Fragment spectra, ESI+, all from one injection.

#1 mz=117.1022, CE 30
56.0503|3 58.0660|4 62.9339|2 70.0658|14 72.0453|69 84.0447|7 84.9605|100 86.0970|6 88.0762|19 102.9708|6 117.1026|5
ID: Ion C5H13N2O+, likely [M+H]+ of C5H12N2O; structure open. Confidence 0.89. The spectrum may be mixed. tR 7.6 min.
Possible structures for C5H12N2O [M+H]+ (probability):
  Tetramethylurea, CN(C)C(=O)N(C)C (0.38)
  not listed (0.62)
Assigned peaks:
  58.0660 = C3H8N+ loss of C2H5NO
  70.0658 = C4H8N+ loss of CH5NO
  72.0453 = C3H6NO+ loss of C2H7N
  88.0762 = C4H10NO+ loss of CH3N
  117.1026 = C5H13N2O+ precursor

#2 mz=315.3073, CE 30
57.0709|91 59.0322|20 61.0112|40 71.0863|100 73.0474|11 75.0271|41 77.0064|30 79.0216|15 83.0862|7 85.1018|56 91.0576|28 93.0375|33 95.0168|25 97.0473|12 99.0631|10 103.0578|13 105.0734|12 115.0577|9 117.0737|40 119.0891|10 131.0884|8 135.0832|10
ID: By mass alone: 85.1018 C6H13+, 83.0862 C6H11+, 71.0863 C5H11+. tR 7.8 min.

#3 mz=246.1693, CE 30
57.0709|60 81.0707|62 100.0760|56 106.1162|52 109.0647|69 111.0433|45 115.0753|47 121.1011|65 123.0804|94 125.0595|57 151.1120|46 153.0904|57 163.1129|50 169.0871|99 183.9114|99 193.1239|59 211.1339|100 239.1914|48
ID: Best ion formula, uncertain: C12H24NO4+. Confidence 0.89. tR 9.7 min.
Assigned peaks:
  57.0709 = C4H9+
  81.0707 = C6H9+
  100.0760 = C5H10NO+
  109.0647 = C7H9O+
  115.0753 = C6H11O2+
  121.1011 = C9H13+
  123.0804 = C8H11O+
  125.0595 = C7H9O2+
  151.1120 = C10H15O+ loss of C2H9NO3
  163.1129 = C11H15O+ loss of CH9NO3
  169.0871 = C9H13O3+ loss of C3H11NO
  193.1239 = C12H17O2+ loss of 2 H2O + NH3
  211.1339 = C12H19O3+ loss of H2O + NH3

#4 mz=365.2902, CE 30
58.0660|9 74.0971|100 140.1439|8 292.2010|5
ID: Ranked ion formulas (unconfirmed): C20H37N4O2+ 0.75. Top candidate: [M+H]+ of C20H36N4O2. If C20H37N4O2+: fragment formulas: 140.1439 C9H18N+, 74.0971 C4H12N+, 58.0660 C3H8N+. tR 9.8 min.

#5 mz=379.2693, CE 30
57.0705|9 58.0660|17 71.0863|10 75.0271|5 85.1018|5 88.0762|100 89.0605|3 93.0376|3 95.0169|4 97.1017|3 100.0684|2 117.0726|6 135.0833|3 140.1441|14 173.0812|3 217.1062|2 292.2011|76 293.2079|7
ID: By mass alone: 140.1441 C9H18N+, 88.0762 C4H10NO+, 71.0863 C5H11+, 57.0705 C4H9+. tR 9.8 min.

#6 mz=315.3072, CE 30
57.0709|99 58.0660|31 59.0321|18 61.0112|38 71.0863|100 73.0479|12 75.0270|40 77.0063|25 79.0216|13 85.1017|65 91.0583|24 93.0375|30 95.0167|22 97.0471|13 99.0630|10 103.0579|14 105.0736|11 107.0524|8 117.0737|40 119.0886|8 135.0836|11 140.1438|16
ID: By mass alone: 85.1017 C6H13+, 71.0863 C5H11+. tR 9.9 min.

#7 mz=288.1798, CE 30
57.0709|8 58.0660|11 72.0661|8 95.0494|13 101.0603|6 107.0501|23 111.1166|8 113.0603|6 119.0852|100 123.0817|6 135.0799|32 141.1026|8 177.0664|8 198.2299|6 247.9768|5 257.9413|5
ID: Ion C14H26NO5+, likely [M+NH4]+ of C14H22O5; structure open. Confidence 0.84. tR 10.1 min.
Assigned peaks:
  57.0709 = C4H9+
  95.0494 = C6H7O+
  101.0603 = C5H9O2+
  107.0501 = C7H7O+
  111.1166 = C8H15+
  113.0603 = C6H9O2+
  119.0852 = C9H11+
  123.0817 = C8H11O+
  135.0799 = C9H11O+

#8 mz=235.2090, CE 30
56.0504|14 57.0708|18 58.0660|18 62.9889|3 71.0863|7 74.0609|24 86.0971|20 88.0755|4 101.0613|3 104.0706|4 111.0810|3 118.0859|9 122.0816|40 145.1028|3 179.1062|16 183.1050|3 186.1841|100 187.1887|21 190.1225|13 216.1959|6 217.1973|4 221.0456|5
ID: The ion is C12H28NO3+. What was isolated is the M+1 isotope of that ion. tR 10.2 min.

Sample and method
Organism or sample type: Homo sapiens
Instrument: Agilent 6545 QTOF
Material: breast cancer cells
Extract: 80% methanol
Strain: MDA-MB-231
Genotype: KDM2B knockdown (shKDM2B)
Sample: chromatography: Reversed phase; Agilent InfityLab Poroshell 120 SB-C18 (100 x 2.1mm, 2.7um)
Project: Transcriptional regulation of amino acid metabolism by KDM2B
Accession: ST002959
